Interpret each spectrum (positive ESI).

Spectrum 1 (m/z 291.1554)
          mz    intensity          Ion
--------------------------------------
     70.0660           96     C4H8N+
     81.0342           31     C5H5O+
     84.0814          100    C5H10N+
    109.0653           34     C7H9O+
    128.0709           76  C6H10NO2+
    130.0866           49  C6H12NO2+
    175.1195           43
    225.1235           87 C11H17N2O3+
    226.9234           49
    250.9708           32
Best ion formula, uncertain: C12H23N2O6+. (p = 0.68). RT 763 s.

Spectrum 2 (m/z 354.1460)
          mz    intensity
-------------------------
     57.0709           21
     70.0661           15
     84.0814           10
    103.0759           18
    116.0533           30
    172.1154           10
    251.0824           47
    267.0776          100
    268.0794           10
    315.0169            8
Small ions: 103.0759 C5H11O2+, 84.0814 C5H10N+. RT 766 s.

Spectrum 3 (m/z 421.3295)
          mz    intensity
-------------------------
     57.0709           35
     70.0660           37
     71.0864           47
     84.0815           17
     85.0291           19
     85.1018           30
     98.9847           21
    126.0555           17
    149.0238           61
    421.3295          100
Small ions: 126.0555 C6H8NO2+, 85.1018 C6H13+, 85.0291 C4H5O2+, 84.0815 C5H10N+. RT 751 s.

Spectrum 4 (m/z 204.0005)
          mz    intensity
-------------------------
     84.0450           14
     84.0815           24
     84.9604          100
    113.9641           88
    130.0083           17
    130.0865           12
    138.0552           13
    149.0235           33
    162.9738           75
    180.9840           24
No confident match or formula. RT 767 s.

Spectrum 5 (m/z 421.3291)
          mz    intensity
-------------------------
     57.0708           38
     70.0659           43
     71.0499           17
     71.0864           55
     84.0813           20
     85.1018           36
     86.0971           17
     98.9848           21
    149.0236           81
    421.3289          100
Small ions: 149.0236 C8H5O3+, 86.0971 C5H12N+, 85.1018 C6H13+, 84.0813 C5H10N+. RT 774 s.

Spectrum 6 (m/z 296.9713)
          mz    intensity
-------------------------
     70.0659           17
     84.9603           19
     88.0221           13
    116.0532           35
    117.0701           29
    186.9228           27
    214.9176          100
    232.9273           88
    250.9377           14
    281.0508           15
Unknown. RT 760 s.

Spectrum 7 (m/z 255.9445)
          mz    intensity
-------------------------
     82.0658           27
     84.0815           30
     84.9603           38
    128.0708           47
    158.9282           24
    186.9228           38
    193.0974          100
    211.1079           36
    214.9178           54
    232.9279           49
Not annotated. RT 750 s.

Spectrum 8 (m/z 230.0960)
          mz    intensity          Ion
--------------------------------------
     60.0817           82    C3H10N+
     70.0660           72     C4H8N+
     72.0816           22    C4H10N+
     84.0815           32    C5H10N+
    114.0666           28   C4H8N3O+
    116.0711           36  C5H10NO2+
    127.0327          100   C5H7N2S+
    186.1063           57  C8H16N3S+
    203.0706           54
    228.0983           27
Best ion formula, uncertain: C9H16N3O2S+. (p = 0.77). RT 775 s.

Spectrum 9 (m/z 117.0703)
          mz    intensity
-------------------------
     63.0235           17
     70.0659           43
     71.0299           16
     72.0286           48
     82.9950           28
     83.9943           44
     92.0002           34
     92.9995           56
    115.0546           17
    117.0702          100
Small ions: 115.0546 C9H7+, 63.0235 C5H3+. RT 762 s.

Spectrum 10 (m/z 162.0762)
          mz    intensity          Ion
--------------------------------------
     72.0452          100    C3H6NO+
     82.0145           34
     84.0451           14    C4H6NO+
     84.0814           13    C5H10N+
     84.9603           43
     96.0449           16    C5H6NO+
    100.0248           27
    121.9582           47
    140.0299           34
    162.0763           23  precursor
Ion C6H12NO4+, likely [M+H]+ of C6H11NO4; structure open. (p = 0.75). RT 761 s.
Candidates, with the chance of each: Glucosamine, NC1C(O)OC(CO)C(O)C1O as [M+H-H2O]+, p=9% | 6-oxa-8-azabicyclo[3.2.1]octane-2,3,4-triol, OC1C2COC(N2)C(O)C1O as [M+H]+, p=7% | 3-(hydroxymethyl)-2-oxa-7-azabicyclo[4.1.0]heptane-4,5-diol, OCC1OC2NC2C(O)C1O as [M+H]+, p=4% | not listed, p=80%

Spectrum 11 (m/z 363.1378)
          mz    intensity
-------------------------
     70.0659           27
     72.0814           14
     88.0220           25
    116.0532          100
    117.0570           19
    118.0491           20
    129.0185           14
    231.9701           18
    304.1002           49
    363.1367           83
Small ions: 129.0185 C5H5O4+, 72.0814 C4H10N+. RT 751 s.

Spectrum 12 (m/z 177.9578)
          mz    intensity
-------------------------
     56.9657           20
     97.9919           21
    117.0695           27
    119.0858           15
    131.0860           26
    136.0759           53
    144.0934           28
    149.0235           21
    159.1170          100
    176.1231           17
Neutral losses: HPO3 to 97.9919. RT 769 s.

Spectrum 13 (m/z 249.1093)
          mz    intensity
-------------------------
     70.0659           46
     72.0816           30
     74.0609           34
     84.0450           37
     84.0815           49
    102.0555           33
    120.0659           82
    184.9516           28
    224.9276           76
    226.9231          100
Small ions: 120.0659 C4H10NO3+, 102.0555 C4H8NO2+, 84.0815 C5H10N+, 84.0450 C4H6NO+. RT 752 s.

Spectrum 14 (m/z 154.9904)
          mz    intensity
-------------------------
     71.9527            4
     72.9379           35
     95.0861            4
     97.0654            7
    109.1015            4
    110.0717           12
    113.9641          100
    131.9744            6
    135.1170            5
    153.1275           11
Likely iron adduct ion: FeC4H7N2O+. (p = 0.95). RT 768 s.

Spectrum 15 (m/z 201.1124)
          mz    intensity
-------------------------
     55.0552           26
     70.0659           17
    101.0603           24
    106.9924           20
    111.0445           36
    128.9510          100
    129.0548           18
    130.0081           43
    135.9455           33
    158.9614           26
Neutral losses: C6H10O4 to 55.0552. Small ions: 129.0548 C6H9O3+, 111.0445 C6H7O2+, 101.0603 C5H9O2+. RT 765 s.

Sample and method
Sample origin: Streptomyces nojiriensis
MS platform: Q Exactive HF
Genotype: wild type
Strain: JCM 3382
Material: culture extract
Genome: CP071139
Dataset: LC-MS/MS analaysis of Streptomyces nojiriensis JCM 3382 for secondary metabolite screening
